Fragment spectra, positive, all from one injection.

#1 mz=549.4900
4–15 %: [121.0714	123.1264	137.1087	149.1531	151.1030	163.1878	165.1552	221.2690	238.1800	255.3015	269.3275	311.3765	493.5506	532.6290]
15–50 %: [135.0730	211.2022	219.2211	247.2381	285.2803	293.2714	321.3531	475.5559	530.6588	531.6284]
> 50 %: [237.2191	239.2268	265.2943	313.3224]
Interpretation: Ion formula C35H65O4+; adduct and structure open. This scan alone may not settle the call. RT = 70.4 min

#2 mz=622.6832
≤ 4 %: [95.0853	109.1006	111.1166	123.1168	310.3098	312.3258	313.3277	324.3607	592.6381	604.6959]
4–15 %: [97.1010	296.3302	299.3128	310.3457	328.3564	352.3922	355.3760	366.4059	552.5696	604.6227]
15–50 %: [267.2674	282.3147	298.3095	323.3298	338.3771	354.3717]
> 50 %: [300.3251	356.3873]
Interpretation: Formula candidates: C42H88NO+ (score 0.61, explains 86%). Assuming C42H88NO+: fragments: 366.4059 C25H52N+, 356.3873 C23H50NO+, 354.3717 C23H48NO+, 352.3922 C24H50N+, 338.3771 C23H48N+, 328.3564 C21H46NO+, 323.3298 C22H43O+, 310.3457 C21H44N+, 300.3251 C19H42NO+, 298.3095 C19H40NO+, 296.3302 C20H42N+, 282.3147 C19H40N+, 267.2674 C18H35O+, 97.1010 C7H13+. RT = 70.5 min

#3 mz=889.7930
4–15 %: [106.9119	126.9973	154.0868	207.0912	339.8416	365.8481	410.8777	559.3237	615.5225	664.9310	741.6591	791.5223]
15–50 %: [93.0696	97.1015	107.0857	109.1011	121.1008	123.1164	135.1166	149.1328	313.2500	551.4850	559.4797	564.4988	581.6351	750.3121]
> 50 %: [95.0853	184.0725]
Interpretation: Low-mass fragments fit 154.0868 C8H12NO2+, 149.1328 C11H17+, 135.1166 C10H15+, 123.1164 C9H15+, 121.1008 C9H13+, 109.1011 C8H13+, 107.0857 C8H11+, 97.1015 C7H13+, 95.0853 C7H11+, 93.0696 C7H9+. RT = 70.5 min

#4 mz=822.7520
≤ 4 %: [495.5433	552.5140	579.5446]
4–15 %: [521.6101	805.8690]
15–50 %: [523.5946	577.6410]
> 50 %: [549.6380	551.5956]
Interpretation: Best ion formula, uncertain: C51H100NO6+. This scan alone may not settle the call. RT = 70.5 min

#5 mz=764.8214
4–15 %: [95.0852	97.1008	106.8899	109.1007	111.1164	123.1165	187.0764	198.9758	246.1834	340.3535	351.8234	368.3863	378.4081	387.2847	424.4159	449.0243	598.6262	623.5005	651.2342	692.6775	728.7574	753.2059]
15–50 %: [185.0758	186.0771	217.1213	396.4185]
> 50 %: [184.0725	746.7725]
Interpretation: Low-mass fragments fit 123.1165 C9H15+, 111.1164 C8H15+, 109.1007 C8H13+, 97.1008 C7H13+, 95.0852 C7H11+. RT = 70.5 min

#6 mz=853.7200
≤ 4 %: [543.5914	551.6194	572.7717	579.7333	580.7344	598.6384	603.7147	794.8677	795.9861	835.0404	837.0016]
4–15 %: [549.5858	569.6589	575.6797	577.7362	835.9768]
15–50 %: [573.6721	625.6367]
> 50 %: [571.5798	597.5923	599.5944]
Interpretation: Likely formula C53H98O6 ([M+Na]+, ion C53H98NaO6+). Class: Glycerolipids. This scan alone may not settle the call. RT = 70.6 min.
Peaks:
- 599.5944: C38H79O4+

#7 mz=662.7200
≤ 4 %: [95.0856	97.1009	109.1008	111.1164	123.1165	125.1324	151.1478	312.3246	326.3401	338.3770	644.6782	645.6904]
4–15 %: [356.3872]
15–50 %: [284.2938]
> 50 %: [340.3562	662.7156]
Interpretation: Best ion formula, uncertain: C45H92NO+. RT = 70.7 min.
Peaks:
- 662.7156: C45H92NO+ precursor
- 356.3872: C23H50NO+
- 340.3562: C22H46NO+
- 326.3401: C21H44NO+
- 284.2938: C18H38NO+
Ranked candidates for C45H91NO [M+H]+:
- CCCCCCCCCCCCCCCCCCCCCCCNC(=O)CCCCCCCCCCCCCCCCCCCCC (in silico) 0.17
- not listed 0.83

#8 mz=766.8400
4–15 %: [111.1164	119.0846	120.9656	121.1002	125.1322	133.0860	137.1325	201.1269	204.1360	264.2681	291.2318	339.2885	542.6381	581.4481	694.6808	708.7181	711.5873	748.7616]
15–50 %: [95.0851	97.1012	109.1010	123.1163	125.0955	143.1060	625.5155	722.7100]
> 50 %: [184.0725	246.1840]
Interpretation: Low-mass fragments fit 137.1325 C10H17+, 125.1322 C9H17+, 123.1163 C9H15+, 111.1164 C8H15+, 109.1010 C8H13+, 97.1012 C7H13+, 95.0851 C7H11+. RT = 70.7 min

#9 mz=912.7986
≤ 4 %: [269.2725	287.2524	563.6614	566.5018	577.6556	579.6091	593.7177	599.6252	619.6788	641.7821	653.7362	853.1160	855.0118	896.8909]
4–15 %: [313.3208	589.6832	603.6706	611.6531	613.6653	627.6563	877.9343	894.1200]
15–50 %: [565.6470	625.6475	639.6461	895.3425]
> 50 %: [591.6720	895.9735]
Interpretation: Best ion formula, uncertain: C58H106NO6+. RT = 70.8 min

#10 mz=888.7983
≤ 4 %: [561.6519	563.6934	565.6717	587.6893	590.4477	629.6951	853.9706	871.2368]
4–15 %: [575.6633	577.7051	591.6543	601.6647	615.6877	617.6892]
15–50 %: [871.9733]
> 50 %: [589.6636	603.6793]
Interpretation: Best ion formula, uncertain: C56H106NO6+. RT = 70.8 min.
Peaks:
- 617.6892: C44H89+
- 603.6793: C43H87+
- 601.6647: C43H85+
- 589.6636: C42H85+

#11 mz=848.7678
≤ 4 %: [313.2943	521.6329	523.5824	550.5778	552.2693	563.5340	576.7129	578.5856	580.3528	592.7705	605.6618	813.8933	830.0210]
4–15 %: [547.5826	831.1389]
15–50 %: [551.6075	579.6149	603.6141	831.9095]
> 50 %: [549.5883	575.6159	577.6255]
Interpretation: Best ion formula, uncertain: C53H102NO6+. RT = 70.9 min.
Peaks:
- 577.6255: C40H81O+
- 575.6159: C40H79O+
- 551.6075: C38H79O+
- 547.5826: C38H75O+

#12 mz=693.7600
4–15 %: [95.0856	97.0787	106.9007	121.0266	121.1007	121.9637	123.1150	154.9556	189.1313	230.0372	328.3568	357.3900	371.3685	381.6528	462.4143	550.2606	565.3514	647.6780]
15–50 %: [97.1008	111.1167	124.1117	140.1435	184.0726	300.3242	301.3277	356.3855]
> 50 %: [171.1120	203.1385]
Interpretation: Low-mass fragments fit 140.1435 C9H18N+, 124.1117 C8H14N+, 121.1007 C9H13+, 111.1167 C8H15+, 97.1008 C7H13+, 95.0856 C7H11+. RT = 70.9 min

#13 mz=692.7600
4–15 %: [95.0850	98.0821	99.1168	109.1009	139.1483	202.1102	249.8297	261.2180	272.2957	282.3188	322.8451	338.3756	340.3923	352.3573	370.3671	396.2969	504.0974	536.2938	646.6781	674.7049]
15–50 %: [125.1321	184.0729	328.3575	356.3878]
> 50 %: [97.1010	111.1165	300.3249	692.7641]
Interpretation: Reads as inorganic or metal-containing ion. This scan alone may not settle the call. RT = 70.9 min

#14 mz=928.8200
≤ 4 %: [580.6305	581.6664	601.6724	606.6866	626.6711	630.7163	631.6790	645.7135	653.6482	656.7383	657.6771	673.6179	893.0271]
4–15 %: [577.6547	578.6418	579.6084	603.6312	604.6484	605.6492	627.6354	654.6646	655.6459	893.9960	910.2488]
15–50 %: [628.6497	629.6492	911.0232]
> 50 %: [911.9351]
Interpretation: Best ion formula, uncertain: C59H108NO6+. The selected precursor is its M+2 isotope peak. RT = 70.9 min

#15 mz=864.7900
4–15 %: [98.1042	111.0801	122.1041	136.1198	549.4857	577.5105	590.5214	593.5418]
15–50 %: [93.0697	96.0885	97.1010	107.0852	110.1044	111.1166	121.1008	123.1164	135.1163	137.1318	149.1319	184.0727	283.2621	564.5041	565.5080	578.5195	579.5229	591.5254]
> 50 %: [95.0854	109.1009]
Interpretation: Low-mass fragments fit 149.1319 C11H17+, 137.1318 C10H17+, 135.1163 C10H15+, 123.1164 C9H15+, 121.1008 C9H13+, 111.1166 C8H15+, 109.1009 C8H13+, 107.0852 C8H11+, 97.1010 C7H13+, 95.0854 C7H11+, 93.0697 C7H9+. RT = 70.9 min

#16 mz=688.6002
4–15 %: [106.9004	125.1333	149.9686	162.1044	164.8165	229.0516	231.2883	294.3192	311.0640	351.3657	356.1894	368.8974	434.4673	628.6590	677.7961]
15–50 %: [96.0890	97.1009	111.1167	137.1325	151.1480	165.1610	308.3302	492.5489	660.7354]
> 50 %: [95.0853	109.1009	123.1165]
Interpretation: Best ion formula, uncertain: C47H78NO2+. RT = 71.0 min.
Peaks:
- 492.5489: C34H70N+ loss of C13H8O2
- 434.4673: C30H60N+
- 308.3302: C21H42N+
- 151.1480: C11H19+
- 137.1325: C10H17+
- 125.1333: C9H17+
- 123.1165: C9H15+
- 111.1167: C8H15+
- 109.1009: C8H13+
- 97.1009: C7H13+
- 95.0853: C7H11+

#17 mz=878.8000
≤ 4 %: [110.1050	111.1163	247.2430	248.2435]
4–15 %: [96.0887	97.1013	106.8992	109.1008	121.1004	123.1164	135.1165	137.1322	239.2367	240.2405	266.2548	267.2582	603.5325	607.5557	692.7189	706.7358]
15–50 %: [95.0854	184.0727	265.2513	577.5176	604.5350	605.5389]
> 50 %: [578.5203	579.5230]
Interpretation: Low-mass fragments fit 135.1165 C10H15+, 123.1164 C9H15+, 109.1008 C8H13+, 97.1013 C7H13+, 95.0854 C7H11+. RT = 71.1 min

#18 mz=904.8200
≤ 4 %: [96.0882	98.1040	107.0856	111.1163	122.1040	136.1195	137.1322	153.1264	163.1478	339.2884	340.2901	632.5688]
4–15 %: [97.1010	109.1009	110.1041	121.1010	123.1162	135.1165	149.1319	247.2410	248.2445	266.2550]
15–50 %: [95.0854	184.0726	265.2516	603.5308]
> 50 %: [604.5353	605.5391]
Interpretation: Best ion formula, uncertain: C57H108NO6+. The selected precursor is its M+2 isotope peak. RT = 71.1 min

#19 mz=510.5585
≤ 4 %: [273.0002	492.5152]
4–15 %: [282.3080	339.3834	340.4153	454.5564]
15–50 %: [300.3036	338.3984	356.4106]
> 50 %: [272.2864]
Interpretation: Ion formula C34H72NO+; adduct and structure open. This scan alone may not settle the call. Some main peaks are unassigned, so the spectrum may be mixed. RT = 71.2 min

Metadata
Sample origin: Homo sapiens
MS platform: LTQ Orbitrap Velos
Time: 48 h
Material: primary lung fibroblasts
Method: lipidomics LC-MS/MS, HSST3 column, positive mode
Treatment: mock infection (control)
Project: Primary human fibroblasts Lipidome response to an icMERS coronavirus (GNPS)
